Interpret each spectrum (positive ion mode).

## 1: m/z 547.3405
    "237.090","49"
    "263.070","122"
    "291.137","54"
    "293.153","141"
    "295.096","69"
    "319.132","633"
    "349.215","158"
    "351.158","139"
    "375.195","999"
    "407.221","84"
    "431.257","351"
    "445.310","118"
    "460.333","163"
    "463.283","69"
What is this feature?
Tentative formulas, best first: C35H47O5+, score 0.80. If C35H47O5+: fragment formulas: 463.283 C30H39O4+, 445.310 C31H41O2+, 431.257 C29H35O3+, 407.221 C26H31O4+, 375.195 C25H27O3+, 351.158 C22H23O4+, 349.215 C24H29O2+, 319.132 C21H19O3+, 295.096 C18H15O4+, 293.153 C20H21O2+, 291.137 C20H19O2+, 263.070 C17H11O3+, 237.090 C16H13O2+. Retention 22.0 min.

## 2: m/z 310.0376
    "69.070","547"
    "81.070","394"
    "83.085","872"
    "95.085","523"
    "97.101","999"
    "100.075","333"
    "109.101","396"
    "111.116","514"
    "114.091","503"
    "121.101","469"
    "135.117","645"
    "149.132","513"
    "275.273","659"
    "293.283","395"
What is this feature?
Fragments with one fitting formula: 109.101 C8H13+, 100.075 C5H10NO+, 97.101 C7H13+, 95.085 C7H11+, 83.085 C6H11+, 81.070 C6H9+, 69.070 C5H9+. Retention 21.4 min.

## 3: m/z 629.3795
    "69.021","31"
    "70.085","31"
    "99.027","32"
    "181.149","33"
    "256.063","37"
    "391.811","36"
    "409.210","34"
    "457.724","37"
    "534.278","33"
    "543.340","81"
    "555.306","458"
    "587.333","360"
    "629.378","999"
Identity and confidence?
Precursor loses C3H6 to 587.333. Tentative formulas, best first: C35H53N2O8+, score 0.09. Retention 21.5 min.

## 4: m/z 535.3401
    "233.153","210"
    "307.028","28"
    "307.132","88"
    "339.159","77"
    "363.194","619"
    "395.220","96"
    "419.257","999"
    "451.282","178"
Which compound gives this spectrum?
Tentative formulas, best first: C34H47O5+, score 0.59. If C34H47O5+: fragments: 451.282 C29H39O4+, 419.257 C28H35O3+, 395.220 C25H31O4+, 363.194 C24H27O3+, 339.159 C21H23O4+, 307.132 C20H19O3+, 233.153 C15H21O2+. Retention 21.3 min.

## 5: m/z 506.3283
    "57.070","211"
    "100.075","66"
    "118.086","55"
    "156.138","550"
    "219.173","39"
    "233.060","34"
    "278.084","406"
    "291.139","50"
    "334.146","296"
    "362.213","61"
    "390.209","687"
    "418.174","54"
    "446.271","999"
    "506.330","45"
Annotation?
Fragments with one fitting formula: 156.138 C9H18NO+, 118.086 C5H12NO2+, 100.075 C5H10NO+, 57.070 C4H9+. Retention 21.8 min.

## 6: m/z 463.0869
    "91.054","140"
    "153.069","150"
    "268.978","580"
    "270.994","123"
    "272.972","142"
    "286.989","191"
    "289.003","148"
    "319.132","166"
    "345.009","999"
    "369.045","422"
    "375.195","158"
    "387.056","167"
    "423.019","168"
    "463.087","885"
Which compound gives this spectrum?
Fragments with one fitting formula: 91.054 C7H7+. Retention 21.8 min.

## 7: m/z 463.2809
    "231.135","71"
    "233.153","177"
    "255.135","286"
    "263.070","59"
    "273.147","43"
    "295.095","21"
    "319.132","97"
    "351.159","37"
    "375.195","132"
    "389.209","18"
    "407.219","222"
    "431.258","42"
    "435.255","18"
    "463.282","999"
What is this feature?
Ion C28H40NaO4+, likely [M+Na]+ of C28H40O4; structure open. Class: Prenol lipids. A better scan would help confirm this. Retention 21.6 min.
Ranked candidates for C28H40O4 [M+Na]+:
  CCCCCC=CC(C)=CC=CC(=O)OC1CCC2C(O)c3occ(C)c3CC2(C)C1C: 6%
  CCCCCC=CC(C)=CC=CC(=O)OC1CCC2C(=O)C(=O)C(=C(C)C)CC2(C)C1C (in silico): 5%
  not listed: 89%
Peak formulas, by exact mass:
  463.282 C28H40NaO4+ precursor
  407.219 C24H32NaO4+ (C4H8 lost)
  389.209 C24H30NaO3+ (C4H10O lost)
  273.147 C17H21O3+
  255.135 C15H20NaO2+
  233.153 C15H21O2+
  231.135 C13H20NaO2+

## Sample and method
Instrument: Q Exactive
Run details: run type: blank
Title: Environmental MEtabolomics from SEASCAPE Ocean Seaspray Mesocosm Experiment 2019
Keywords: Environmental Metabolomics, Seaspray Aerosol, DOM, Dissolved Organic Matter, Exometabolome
